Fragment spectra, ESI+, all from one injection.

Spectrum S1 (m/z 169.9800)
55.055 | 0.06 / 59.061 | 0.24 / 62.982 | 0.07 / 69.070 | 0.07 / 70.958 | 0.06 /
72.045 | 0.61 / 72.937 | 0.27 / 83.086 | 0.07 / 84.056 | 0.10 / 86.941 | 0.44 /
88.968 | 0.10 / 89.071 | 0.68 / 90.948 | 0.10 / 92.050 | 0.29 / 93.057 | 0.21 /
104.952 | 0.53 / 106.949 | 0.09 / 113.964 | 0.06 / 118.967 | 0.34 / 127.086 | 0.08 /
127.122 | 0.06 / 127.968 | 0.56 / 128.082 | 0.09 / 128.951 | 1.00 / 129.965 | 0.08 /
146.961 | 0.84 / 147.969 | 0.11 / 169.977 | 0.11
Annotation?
Reads as inorganic or metal-containing ion. tR 3.5 min.

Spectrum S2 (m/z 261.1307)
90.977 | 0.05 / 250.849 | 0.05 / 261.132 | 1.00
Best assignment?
Ion formula probably C10H22NaO6+. This ion alone may not settle the call. tR 3.5 min.

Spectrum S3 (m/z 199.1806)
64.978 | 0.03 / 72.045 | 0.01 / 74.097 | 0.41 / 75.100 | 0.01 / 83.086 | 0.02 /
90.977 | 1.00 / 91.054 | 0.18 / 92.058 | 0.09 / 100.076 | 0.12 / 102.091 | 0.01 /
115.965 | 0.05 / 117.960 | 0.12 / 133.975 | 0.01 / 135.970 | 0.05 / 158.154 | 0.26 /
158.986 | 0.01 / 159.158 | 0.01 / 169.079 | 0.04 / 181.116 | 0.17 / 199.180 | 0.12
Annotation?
Ion formula probably C11H23N2O+. Much of the strong signal is not assigned to this ion. tR 3.5 min.

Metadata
Instrument: Q Exactive
Run type: blank
Method: C18 RP-UHPLC positive, Q Exactive
Study: cheese cultures - Jan 2018
Accession: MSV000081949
